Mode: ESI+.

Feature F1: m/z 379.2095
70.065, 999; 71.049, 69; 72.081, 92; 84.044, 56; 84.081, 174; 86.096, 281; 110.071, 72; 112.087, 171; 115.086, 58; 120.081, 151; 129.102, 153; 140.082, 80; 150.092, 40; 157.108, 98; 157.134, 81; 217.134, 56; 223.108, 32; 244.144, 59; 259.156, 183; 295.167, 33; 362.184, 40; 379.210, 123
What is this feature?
[M+H]+ of C17H26N6O4; a weak lead is Arg-Phe-Gly, NC(N)=NCCCC(N)C(=O)NC(Cc1ccccc1)C(=O)NCC(=O)O or something close to it. Class: Polypeptides. Retention 1.7 min.
Peaks: 379.210: precursor; 259.156: C14H19N4O+; 244.144: C14H18N3O+; 217.134: C13H17N2O+; 157.134: C8H17N2O+; 157.108: C6H13N4O+; 150.092: C9H12NO+; 140.082: C6H10N3O+; 129.102: C6H13N2O+; 120.081: C8H10N+; 115.086: C5H11N2O+; 112.087: C5H10N3+; 110.071: C5H8N3+; 86.096: C5H12N+; 84.081: C5H10N+; 84.044: C4H6NO+; 72.081: C4H10N+; 71.049: C4H7O+; 70.065: C4H8N+
Chance of each structure for C17H26N6O4 [M+H]+: Arg-Phe-Gly, NC(N)=NCCCC(N)C(=O)NC(Cc1ccccc1)C(=O)NCC(=O)O, p=0.27; none of these, p=0.73

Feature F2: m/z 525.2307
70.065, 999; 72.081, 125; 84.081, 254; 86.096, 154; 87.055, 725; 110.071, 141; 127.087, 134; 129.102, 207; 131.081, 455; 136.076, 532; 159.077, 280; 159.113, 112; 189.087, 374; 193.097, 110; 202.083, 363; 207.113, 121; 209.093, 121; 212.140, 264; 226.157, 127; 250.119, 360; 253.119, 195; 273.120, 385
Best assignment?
Small ions: 159.113 C7H15N2O2+, 159.077 C6H11N2O3+, 136.076 C8H10NO+, 131.081 C5H11N2O2+, 127.087 C6H11N2O+, 110.071 C5H8N3+, 87.055 C3H7N2O+, 86.096 C5H12N+, 84.081 C5H10N+, 72.081 C4H10N+, 70.065 C4H8N+. Often a marker: 136.076 (tyrosine immonium), 86.096 (leucine or isoleucine immonium), 84.081 (lysine or pipecolate immonium); isomers are possible. Tentative formulas, best first: C21H37N2O13+, score 0.13. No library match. Retention 1.8 min.

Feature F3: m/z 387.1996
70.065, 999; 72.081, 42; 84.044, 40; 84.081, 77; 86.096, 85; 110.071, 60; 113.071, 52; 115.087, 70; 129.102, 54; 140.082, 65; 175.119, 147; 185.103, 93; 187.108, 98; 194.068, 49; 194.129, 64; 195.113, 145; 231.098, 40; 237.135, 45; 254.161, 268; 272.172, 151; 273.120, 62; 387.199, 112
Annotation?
Ion formula probably C15H27N6O6+. Retention 1.8 min.
Peaks: 387.199: precursor; 273.120: C10H17N4O5+; 272.172: C11H22N5O3+; 254.161: C11H20N5O2+; 237.135: C11H17N4O2+; 195.113: C10H15N2O2+; 194.129: C10H16N3O+; 194.068: C7H8N5O2+; 187.108: C8H15N2O3+; 185.103: C7H13N4O2+; 175.119: C6H15N4O2+; 140.082: C6H10N3O+; 129.102: C6H13N2O+; 115.087: C5H11N2O+; 113.071: C5H9N2O+; 110.071: C5H8N3+; 86.096: C5H12N+; 84.081: C5H10N+; 84.044: C4H6NO+; 72.081: C4H10N+; 70.065: C4H8N+
Chance of each structure for C15H26N6O6 [M+H]+: aspartylprolylarginine, NC(N)=NCCCC(NC(=O)C1CCCN1C(=O)C(N)CC(=O)O)C(=O)O, p=0.38; Asp-Arg-Pro, NC(N)=NCCCC(NC(=O)C(N)CC(=O)O)C(=O)N1CCCC1C(=O)O, p=0.04; Pro-Arg-Asp, NC(N)=NCCCC(NC(=O)C1CCCN1)C(=O)NC(CC(=O)O)C(=O)O, p=0.03; Arg-Pro-Asp, NC(N)=NCCCC(N)C(=O)N1CCCC1C(=O)NC(CC(=O)O)C(=O)O, p=0.03; none of these, p=0.52

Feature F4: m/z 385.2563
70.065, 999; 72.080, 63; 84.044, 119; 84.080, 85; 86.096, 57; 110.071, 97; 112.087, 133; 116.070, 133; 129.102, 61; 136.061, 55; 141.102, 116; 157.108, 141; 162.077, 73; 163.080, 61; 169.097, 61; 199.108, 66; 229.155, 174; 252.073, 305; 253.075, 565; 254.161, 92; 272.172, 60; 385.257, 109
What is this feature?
[M+H]+ of C17H32N6O4; probably Ile-Pro-Arg, CCC(C)C(N)C(=O)N1CCCC1C(=O)NC(CCCN=C(N)N)C(=O)O or a near isomer. Retention 1.8 min.
Peaks: 385.257: precursor; 272.172: C11H22N5O3+; 254.161: C11H20N5O2+; 229.155: C11H21N2O3+; 199.108: C9H15N2O3+; 169.097: C8H13N2O2+; 162.077: C7H8N5+; 157.108: C6H13N4O+; 141.102: C7H13N2O+; 136.061: C5H6N5+; 129.102: C6H13N2O+; 116.070: C5H10NO2+; 112.087: C5H10N3+; 110.071: C5H8N3+; 86.096: C5H12N+; 84.080: C5H10N+; 84.044: C4H6NO+; 72.080: C4H10N+; 70.065: C4H8N+

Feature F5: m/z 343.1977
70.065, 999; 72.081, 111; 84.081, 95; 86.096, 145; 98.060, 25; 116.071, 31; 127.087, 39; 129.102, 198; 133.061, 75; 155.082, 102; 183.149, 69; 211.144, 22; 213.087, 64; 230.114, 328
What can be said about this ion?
[M+H]+ of C15H26N4O5; a weak lead is Ile-Pro-Asn, CCC(C)C(N)C(=O)N1CCCC1C(=O)NC(CC(N)=O)C(=O)O or something close to it. Retention 1.7 min.
Peaks: 230.114: C9H16N3O4+; 213.087: C9H13N2O4+; 183.149: C10H19N2O+; 155.082: C7H11N2O2+; 133.061: C4H9N2O3+; 129.102: C6H13N2O+; 86.096: C5H12N+; 84.081: C5H10N+; 72.081: C4H10N+; 70.065: C4H8N+
Chance of each structure for C15H26N4O5 [M+H]+: Leu-Pro-Asn, CC(C)CC(N)C(=O)N1CCCC1C(=O)NC(CC(N)=O)C(=O)O, p=0.07; Ile-Pro-Asn, CCC(C)C(N)C(=O)N1CCCC1C(=O)NC(CC(N)=O)C(=O)O, p=0.04; none of these, p=0.89

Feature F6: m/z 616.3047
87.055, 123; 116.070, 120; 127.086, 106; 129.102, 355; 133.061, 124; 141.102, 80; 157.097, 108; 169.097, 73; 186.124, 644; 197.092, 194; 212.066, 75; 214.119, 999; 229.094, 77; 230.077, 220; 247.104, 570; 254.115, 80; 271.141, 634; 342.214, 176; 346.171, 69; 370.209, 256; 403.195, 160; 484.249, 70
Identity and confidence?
Small ions: 169.097 C8H13N2O2+, 157.097 C7H13N2O2+, 141.102 C7H13N2O+, 116.070 C5H10NO2+, 87.055 C3H7N2O+. Tentative formulas, best first: C23H46N5O14+, score 0.24. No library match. Retention 1.8 min.

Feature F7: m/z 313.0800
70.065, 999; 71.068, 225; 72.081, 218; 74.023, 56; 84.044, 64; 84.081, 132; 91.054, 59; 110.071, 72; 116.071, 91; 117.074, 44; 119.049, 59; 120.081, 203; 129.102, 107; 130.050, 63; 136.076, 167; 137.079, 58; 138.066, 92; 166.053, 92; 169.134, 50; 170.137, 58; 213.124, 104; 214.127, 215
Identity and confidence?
Ion formula probably C11H18KN2O6+. Class: Organooxygen compounds. This ion alone may not settle the call. Retention 1.7 min.
Peaks: 213.124: C10H17N2O3+ loss of CHKO3; 169.134: C9H17N2O+; 136.076: C8H10NO+; 130.050: C5H8NO3+; 129.102: C6H13N2O+; 120.081: C8H10N+; 119.049: C8H7O+; 116.071: C5H10NO2+; 91.054: C7H7+; 84.081: C5H10N+; 84.044: C4H6NO+; 74.023: C2H4NO2+; 72.081: C4H10N+; 70.065: C4H8N+

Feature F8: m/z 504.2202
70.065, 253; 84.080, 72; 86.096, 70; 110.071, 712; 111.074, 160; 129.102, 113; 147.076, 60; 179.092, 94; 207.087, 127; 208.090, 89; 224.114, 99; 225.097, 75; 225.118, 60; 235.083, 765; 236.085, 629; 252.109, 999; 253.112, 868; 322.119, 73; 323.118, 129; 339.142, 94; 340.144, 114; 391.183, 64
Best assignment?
Ion formula probably C22H30N7O7+. Retention 1.8 min.
Peaks: 340.144: C20H16N6+•; 339.142: C13H19N6O5+; 323.118: C8H17N7O7+•; 322.119: C18H16N3O3+; 252.109: C10H14N5O3+; 235.083: C10H11N4O3+; 224.114: C9H14N5O2+; 207.087: C9H11N4O2+; 179.092: C8H11N4O+; 147.076: C5H11N2O3+; 129.102: C6H13N2O+; 110.071: C5H8N3+; 86.096: C5H12N+; 84.080: C5H10N+; 70.065: C4H8N+
Chance of each structure for C22H29N7O7 [M+H]+: NC(=O)CC(NC(=O)C(N)Cc1cnc[nH]1)C(=O)NC(CO)C(=O)NC(Cc1ccccc1)C(=O)O (in silico), p=0.05; NC(=O)CC(NC(=O)C(N)Cc1cnc[nH]1)C(=O)NC(Cc1ccccc1)C(=O)NC(CO)C(=O)O (in silico), p=0.03; CC(NC(=O)C(Cc1ccc(O)cc1)NC(=O)C(CC(N)=O)NC(=O)C(N)Cc1cnc[nH]1)C(=O)O (in silico), p=0.03; NC(=O)CC(N)C(=O)NC(Cc1cnc[nH]1)C(=O)NC(CO)C(=O)NC(Cc1ccccc1)C(=O)O (in silico), p=0.03; none of these, p=0.86

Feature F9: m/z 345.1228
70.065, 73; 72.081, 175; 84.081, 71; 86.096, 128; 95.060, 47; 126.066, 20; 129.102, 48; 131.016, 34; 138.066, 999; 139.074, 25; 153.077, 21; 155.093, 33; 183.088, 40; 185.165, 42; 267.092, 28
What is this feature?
Small ions: 138.066 C6H8N3O+, 86.096 C5H12N+, 84.081 C5H10N+, 72.081 C4H10N+, 70.065 C4H8N+. Tentative formulas, best first: C13H21N4O5S+, score 0.18. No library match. Retention 1.8 min.

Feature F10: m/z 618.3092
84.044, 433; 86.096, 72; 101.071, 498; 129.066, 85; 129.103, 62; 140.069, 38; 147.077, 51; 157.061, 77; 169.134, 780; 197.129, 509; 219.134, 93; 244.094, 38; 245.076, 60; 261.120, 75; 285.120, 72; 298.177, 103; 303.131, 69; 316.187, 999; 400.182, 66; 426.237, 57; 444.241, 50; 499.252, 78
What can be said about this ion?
Ion formula probably C25H44N7O11+. This ion alone may not settle the call. Retention 1.7 min.
Peaks: 499.252: C21H35N6O8+; 444.241: C14H34N7O9+; 285.120: C11H17N4O5+; 245.076: C9H13N2O6+; 197.129: C10H17N2O2+; 169.134: C9H17N2O+; 157.061: C6H9N2O3+; 147.077: C5H11N2O3+; 129.103: C6H13N2O+; 129.066: C5H9N2O2+; 101.071: C4H9N2O+; 86.096: C5H12N+; 84.044: C4H6NO+

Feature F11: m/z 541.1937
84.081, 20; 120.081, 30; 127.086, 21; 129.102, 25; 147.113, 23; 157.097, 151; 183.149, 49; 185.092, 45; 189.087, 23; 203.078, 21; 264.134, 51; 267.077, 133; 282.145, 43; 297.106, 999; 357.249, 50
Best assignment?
Small ions: 157.097 C7H13N2O2+. Tentative formulas, best first: C26H29N4O9+, score 0.09. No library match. Retention 1.7 min.

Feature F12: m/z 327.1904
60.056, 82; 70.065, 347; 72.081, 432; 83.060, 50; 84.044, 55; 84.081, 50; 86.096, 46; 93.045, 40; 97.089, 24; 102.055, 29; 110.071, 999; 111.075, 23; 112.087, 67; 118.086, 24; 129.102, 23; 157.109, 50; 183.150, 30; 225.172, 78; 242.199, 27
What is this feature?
Small ions: 112.087 C5H10N3+, 110.071 C5H8N3+, 84.044 C4H6NO+, 83.060 C4H7N2+, 72.081 C4H10N+, 70.065 C4H8N+. Often a marker: 110.071 (histidine immonium), 70.065 (proline immonium); isomers are possible. No confident formula. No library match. Retention 1.7 min.

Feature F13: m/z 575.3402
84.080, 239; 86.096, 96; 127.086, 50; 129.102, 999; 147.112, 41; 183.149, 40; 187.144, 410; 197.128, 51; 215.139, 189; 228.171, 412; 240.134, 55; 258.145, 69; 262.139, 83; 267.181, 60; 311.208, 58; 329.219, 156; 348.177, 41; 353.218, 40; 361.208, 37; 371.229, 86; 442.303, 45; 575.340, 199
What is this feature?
[M+H]+ of C25H46N6O9; a weak lead is CC(C)CC(N)C(=O)NC(C(=O)NC(CCCCN)C(=O)NC(C(=O)NC(CC(=O)O)C(=O)O)C(C)C)C(C)O or something close to it. Retention 1.9 min.
Peaks: 575.340: precursor; 442.303: C21H40N5O5+; 371.229: C17H31N4O5+; 348.177: C14H26N3O7+; 329.219: C15H29N4O4+; 311.208: C15H27N4O3+; 262.139: C10H20N3O5+; 258.145: C11H20N3O4+; 240.134: C11H18N3O3+; 228.171: C11H22N3O2+; 215.139: C10H19N2O3+; 197.128: C10H17N2O2+; 187.144: C9H19N2O2+; 147.112: C6H15N2O2+; 129.102: C6H13N2O+; 127.086: C6H11N2O+; 86.096: C5H12N+; 84.080: C5H10N+

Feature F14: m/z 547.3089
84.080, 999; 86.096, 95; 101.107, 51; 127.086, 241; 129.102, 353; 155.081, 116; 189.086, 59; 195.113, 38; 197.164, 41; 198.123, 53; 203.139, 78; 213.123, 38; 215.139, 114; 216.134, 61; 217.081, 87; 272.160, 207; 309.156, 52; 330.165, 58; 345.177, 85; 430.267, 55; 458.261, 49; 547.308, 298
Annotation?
Small ions: 101.107 C5H13N2+, 86.096 C5H12N+, 84.080 C5H10N+. Often a marker: 84.080 (lysine or pipecolate immonium); isomers are possible. Tentative formulas, best first: C23H43N6O9+, score 0.10. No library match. Retention 1.8 min.

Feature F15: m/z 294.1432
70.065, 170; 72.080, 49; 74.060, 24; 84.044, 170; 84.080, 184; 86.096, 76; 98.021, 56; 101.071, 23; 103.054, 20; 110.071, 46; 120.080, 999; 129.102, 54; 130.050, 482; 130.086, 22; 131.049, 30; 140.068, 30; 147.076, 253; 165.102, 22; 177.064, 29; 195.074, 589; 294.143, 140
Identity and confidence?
Likely formula C12H21N3O4 ([M+Na]+, ion C12H21N3NaO4+). This ion alone may not settle the call. Retention 1.8 min.
Peaks: 294.143: precursor; 195.074: C7H12N2NaO3+ loss of C5H9NO; 147.076: C5H11N2O3+; 130.050: C5H8NO3+; 129.102: C6H13N2O+; 120.080: C8H10N+; 110.071: C5H8N3+; 98.021: C2H5NNaO2+; 86.096: C5H12N+; 84.080: C5H10N+; 84.044: C4H6NO+; 72.080: C4H10N+; 70.065: C4H8N+

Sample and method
Sample origin: Burkholderia
MS platform: Orbitrap ID-X
Sample: method: Orbitrap ID-X LC-MS/MS; extract: XAD resin; medium: M20
Data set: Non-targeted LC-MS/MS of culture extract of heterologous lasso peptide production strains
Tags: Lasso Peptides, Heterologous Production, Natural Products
